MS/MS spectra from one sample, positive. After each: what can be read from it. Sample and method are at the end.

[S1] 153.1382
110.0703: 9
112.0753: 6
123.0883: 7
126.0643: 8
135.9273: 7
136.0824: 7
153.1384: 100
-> The ion is C9H17N2+. A better scan would help confirm this. RT = 13.5 min

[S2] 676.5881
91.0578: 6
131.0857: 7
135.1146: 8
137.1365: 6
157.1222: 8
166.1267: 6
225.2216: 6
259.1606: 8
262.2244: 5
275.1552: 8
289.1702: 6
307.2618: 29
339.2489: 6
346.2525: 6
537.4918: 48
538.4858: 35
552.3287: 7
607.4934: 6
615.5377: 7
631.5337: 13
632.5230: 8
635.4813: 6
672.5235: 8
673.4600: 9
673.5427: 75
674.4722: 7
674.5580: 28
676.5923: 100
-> Small ions: 157.1222 C9H17O2+, 131.0857 C10H11+. RT = 14.0 min

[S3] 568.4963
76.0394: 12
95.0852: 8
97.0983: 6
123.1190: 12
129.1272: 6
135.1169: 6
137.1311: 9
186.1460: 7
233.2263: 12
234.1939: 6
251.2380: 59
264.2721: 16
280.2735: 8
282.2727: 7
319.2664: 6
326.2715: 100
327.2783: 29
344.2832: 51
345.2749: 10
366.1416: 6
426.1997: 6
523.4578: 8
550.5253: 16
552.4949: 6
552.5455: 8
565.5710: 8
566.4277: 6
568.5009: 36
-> Small ions: 135.1169 C10H15+, 129.1272 C8H17O+, 95.0852 C7H11+, 76.0394 C2H6NO2+. RT = 13.7 min

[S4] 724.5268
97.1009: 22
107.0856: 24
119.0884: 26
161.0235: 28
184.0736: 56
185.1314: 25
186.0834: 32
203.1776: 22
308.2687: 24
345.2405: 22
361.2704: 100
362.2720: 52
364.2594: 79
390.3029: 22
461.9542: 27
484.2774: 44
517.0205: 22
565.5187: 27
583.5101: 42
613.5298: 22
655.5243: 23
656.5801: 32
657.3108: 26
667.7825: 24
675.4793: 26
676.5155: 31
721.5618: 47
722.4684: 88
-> Tentative composition C41H75NO7P+. RT = 14.3 min

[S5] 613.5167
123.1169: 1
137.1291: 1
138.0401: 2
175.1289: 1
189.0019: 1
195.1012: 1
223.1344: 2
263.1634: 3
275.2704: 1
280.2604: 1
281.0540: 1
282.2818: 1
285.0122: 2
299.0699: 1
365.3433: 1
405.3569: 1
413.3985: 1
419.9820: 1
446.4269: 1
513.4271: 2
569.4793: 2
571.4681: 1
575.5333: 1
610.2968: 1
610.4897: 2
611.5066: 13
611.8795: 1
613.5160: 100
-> Tentative composition C40H69O4+. A better scan would help confirm this. RT = 14.4 min

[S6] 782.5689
86.0991: 13
101.0980: 5
123.1167: 5 C9H15+
132.1004: 4
146.9826: 35
173.1425: 5
184.0737: 77 C5H15NO4P+
187.0356: 3 C4H12O6P+
243.2182: 4
407.3165: 5
504.3463: 4 C26H51NO6P+
577.5146: 9 C37H69O4+
578.5543: 6
579.5536: 4
597.4753: 4
599.4964: 23
600.5036: 8
609.4917: 7
721.6273: 5
723.4940: 15 C41H72O8P+
724.5031: 16 C41H73O8P+•
725.4932: 9 C40H72NO8P+•
778.5386: 4
779.5278: 14
779.5739: 6
780.5253: 3
780.5700: 7
782.5717: 100 C44H81NO8P+ precursor
-> Tentative composition C44H81NO8P+. Likely class: Glycerophospholipids. (p = 0.69). RT = 14.0 min

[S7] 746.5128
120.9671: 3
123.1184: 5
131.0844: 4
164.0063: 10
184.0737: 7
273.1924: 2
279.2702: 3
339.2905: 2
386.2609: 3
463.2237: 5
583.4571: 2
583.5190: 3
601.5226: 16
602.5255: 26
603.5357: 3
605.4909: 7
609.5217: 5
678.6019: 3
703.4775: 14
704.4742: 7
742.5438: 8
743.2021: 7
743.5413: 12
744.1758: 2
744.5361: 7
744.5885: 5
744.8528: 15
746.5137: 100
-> Tentative composition C43H73NO7P+. A better scan would help confirm this. RT = 13.7 min

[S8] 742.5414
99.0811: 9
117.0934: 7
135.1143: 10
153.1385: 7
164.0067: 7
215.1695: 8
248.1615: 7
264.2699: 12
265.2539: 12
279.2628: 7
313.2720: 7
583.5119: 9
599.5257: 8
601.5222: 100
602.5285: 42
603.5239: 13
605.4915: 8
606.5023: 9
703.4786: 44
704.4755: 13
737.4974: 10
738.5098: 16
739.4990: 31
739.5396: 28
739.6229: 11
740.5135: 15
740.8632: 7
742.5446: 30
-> Neutral losses: C2H8NO4P to 601.5222. Small ions: 153.1385 C9H17N2+. RT = 13.8 min

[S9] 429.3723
111.1148: 5
119.0845: 3
121.0655: 10 C8H9O+
122.0753: 4
131.0844: 3
139.0785: 5
140.0715: 4
144.0972: 3
149.0958: 9 C10H13O+
159.0786: 3
162.7968: 3
163.1105: 12 C11H15O+
164.0809: 17
165.0909: 80 C10H13O2+
166.0911: 7
177.0909: 14 C11H13O2+
177.1247: 5
189.1236: 3
191.1049: 4
205.1194: 15
216.1134: 4
281.9539: 4
317.2421: 5
359.3039: 4
383.3651: 4 C28H47+
399.6890: 4
427.3001: 8
429.3723: 100 C29H49O2+ precursor
-> The ion is C29H49O2+. A better scan would help confirm this. (p = 0.98). RT = 13.6 min

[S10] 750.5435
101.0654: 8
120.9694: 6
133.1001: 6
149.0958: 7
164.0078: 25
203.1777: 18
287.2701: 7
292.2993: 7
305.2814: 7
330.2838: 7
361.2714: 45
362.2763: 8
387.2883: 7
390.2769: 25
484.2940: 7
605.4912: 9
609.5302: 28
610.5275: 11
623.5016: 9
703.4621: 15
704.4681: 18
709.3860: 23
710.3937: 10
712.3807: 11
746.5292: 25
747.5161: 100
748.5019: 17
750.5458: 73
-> Tentative composition C43H77NO7P+. RT = 13.9 min

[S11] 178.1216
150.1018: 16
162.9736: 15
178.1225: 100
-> The ion is C11H16NO+. A better scan would help confirm this. RT = 13.6 min

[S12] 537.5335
102.1265: 4 C6H16N+
106.0663: 5
127.1443: 4
281.2267: 4
281.2531: 4
281.2916: 28
282.2776: 100 C18H36NO+
282.7749: 4
283.2833: 25
284.2700: 4
299.2470: 5
299.3080: 23
310.3117: 7
318.7866: 4
454.7974: 5
491.4351: 3
493.0018: 4
493.8820: 3
494.2238: 2
498.4639: 5
520.5161: 4
534.4347: 5
535.2517: 4
535.3615: 4
537.5352: 64 C34H69N2O2+ precursor
-> [M+H]+ of C34H68N2O2; a weak lead is N-[2-(hexadecanoylamino)ethyl]hexadecanamide, CCCCCCCCCCCCCCCC(=O)NCCNC(=O)CCCCCCCCCCCCCCC or something close to it. Likely class: Fatty Acyls. A better scan would help confirm this. (p = 0.59). RT = 14.4 min.
Candidates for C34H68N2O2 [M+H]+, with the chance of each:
- N-[2-(hexadecanoylamino)ethyl]hexadecanamide, CCCCCCCCCCCCCCCC(=O)NCCNC(=O)CCCCCCCCCCCCCCC 0.59
- none of these 0.41

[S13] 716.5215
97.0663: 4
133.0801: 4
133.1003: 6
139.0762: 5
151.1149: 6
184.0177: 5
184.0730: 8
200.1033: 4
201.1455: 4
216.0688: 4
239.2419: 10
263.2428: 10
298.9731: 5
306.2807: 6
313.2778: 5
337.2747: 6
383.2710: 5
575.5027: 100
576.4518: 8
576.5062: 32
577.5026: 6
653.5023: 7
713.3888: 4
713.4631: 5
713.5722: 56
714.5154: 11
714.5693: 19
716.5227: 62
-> The ion is C39H75NO8P+. RT = 13.6 min

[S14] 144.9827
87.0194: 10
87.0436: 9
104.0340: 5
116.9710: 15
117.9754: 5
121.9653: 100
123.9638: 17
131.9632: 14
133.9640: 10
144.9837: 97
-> Likely inorganic or metal-containing ion. (p = 0.80). RT = 13.9 min

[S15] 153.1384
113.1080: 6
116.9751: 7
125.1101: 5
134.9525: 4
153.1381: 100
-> The ion is C9H17N2+. RT = 14.2 min

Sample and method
Organism or sample type: Mus musculus
Mass spectrometer: maXis
Study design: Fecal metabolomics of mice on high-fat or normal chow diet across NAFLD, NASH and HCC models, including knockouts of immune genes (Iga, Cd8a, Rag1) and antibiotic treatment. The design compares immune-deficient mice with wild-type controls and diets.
Treatment: high-fat diet
Genotype: wild type
Method: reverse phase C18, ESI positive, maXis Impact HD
Material: feces
Extract: ethanol-water (9:1)
Health: obese only
Antibiotics: none
Time: 6 months
Strain: C57Bl/6
Project: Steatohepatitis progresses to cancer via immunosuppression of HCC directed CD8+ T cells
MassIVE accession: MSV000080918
